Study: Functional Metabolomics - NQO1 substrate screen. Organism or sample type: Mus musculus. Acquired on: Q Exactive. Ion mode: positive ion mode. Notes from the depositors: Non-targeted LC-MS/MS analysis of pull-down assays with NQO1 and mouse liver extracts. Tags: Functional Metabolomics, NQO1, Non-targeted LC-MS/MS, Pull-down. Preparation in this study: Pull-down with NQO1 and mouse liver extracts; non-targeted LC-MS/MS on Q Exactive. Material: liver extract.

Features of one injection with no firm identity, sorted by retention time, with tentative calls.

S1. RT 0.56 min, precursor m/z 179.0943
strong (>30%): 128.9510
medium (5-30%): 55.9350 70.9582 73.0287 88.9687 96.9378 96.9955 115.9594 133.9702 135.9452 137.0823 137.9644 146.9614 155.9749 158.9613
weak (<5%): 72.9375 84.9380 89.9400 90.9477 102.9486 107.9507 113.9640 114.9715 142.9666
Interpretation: Reads as inorganic or metal-containing ion.

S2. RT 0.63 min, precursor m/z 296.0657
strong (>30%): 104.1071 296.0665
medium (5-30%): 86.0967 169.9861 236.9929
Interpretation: Likely Glycero-3-phosphocholine, C[N+](C)(C)CCOP(=O)([O-])OCC(O)CO (C8H20NO6P, [M+K]+).
Annotated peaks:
86.0967 = C5H12N+
104.1071 = C5H14NO+ choline
236.9929 = C5H11KO6P+ (*CCOP(=O)([O-])OCC(O)CO)
296.0665 = C8H20KNO6P+ precursor
Possible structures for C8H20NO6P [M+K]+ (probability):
Glycero-3-phosphocholine, C[N+](C)(C)CCOP(=O)([O-])OCC(O)CO (0.79)
none of these (0.21)

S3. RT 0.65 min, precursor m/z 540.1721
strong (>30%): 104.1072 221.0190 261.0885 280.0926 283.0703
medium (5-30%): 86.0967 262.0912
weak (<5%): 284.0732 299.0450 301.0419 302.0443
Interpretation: No confident match or formula.
